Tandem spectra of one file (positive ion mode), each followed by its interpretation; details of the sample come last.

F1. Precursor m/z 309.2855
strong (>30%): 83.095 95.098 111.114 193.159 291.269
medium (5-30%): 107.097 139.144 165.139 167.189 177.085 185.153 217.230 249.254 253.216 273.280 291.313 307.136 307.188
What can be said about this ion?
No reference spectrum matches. Formula: undetermined. RT = 477 s

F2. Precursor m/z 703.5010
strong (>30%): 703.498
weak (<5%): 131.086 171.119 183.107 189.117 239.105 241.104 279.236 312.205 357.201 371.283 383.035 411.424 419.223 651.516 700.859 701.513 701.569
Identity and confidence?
Best ion formula, uncertain: C36H72NaO11+. Another ion of the same compound would help confirm this. RT = 491 s

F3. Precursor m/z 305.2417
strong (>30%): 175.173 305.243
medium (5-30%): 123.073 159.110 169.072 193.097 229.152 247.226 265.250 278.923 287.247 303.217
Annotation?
The ion is C18H34NaO2+. Another ion of the same compound would help confirm this. RT = 470 s

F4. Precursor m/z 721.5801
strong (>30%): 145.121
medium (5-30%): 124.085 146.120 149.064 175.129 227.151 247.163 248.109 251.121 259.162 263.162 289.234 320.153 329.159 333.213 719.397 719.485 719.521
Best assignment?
Best ion formula, uncertain: C40H81O10+. This scan alone may not settle the call. RT = 508 s.
Fragment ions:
- 329.159: C16H25O7+
- 263.162: C16H23O3+
- 145.121: C8H17O2+

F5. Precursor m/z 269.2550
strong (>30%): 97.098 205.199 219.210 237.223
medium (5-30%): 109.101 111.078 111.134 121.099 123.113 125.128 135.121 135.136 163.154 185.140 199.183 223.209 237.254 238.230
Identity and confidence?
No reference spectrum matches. Formula: undetermined. RT = 490 s

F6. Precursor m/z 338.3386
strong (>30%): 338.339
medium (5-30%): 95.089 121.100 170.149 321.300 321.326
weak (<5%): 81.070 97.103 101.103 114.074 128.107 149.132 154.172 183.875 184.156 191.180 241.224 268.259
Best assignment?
The ion is C22H44NO+. This scan alone may not settle the call. RT = 505 s

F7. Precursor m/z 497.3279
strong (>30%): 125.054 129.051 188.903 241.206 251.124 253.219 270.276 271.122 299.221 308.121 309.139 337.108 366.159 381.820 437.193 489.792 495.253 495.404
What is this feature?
Best ion formula, uncertain: C31H45O5+. This scan alone may not settle the call. Some main peaks are unassigned, so the spectrum may be mixed. RT = 533 s

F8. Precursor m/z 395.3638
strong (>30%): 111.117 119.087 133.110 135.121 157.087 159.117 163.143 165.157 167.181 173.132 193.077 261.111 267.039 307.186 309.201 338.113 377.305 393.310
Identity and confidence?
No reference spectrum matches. Formula: undetermined. Small ions: 163.143 C7H19N2O2+, 159.117 C12H15+, 119.087 C9H11+, 111.117 C8H15+. RT = 510 s

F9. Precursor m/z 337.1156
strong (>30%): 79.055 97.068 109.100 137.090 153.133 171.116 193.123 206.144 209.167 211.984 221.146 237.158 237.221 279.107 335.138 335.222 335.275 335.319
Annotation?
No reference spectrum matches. Formula: undetermined. Small ions: 171.116 C13H15+, 79.055 C6H7+. RT = 490 s

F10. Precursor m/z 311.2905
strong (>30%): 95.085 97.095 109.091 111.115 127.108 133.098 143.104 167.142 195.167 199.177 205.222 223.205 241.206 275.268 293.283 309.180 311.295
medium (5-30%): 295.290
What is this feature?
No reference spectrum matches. Formula: undetermined. Precursor loses 2 H2O to 275.268. RT = 498 s

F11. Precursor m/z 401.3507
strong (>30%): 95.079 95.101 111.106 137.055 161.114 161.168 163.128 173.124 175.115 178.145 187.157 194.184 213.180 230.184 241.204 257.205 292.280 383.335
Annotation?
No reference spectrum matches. Formula: undetermined. RT = 491 s

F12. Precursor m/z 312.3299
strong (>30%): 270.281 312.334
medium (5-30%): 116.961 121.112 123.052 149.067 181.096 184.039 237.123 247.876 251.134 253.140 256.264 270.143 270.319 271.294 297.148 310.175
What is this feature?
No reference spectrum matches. Formula: undetermined. Precursor loses C2H2O to 270.319, C3H6 to 270.281. RT = 492 s

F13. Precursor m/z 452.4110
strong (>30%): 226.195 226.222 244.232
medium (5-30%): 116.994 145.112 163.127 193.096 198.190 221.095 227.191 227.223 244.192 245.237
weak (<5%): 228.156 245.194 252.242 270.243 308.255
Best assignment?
Best ion formula, uncertain: C28H54NO3+. This scan alone may not settle the call. Some main peaks are unassigned, so the spectrum may be mixed. RT = 530 s

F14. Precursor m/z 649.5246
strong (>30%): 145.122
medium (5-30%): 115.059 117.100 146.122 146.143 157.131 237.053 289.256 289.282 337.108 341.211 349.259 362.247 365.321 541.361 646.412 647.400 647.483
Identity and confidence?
Best ion formula, uncertain: C36H73O9+. This scan alone may not settle the call. RT = 480 s

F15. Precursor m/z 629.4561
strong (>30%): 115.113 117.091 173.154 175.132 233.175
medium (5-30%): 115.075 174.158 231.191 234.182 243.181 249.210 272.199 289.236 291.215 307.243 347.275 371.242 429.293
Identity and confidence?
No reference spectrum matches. Formula: undetermined. Small ions: 173.154 C10H21O2+, 115.113 C7H15O+. RT = 544 s

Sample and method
Organism or sample type: Homo sapiens
Acquired on: maXis
Preparation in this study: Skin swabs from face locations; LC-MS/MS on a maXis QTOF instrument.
Treatment: no cleanser (washout, water only)
Time: end of washout, week 4
Material: facial skin swab
Dataset: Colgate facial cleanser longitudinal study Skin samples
Keywords: Facial cleanser, skin, temporal
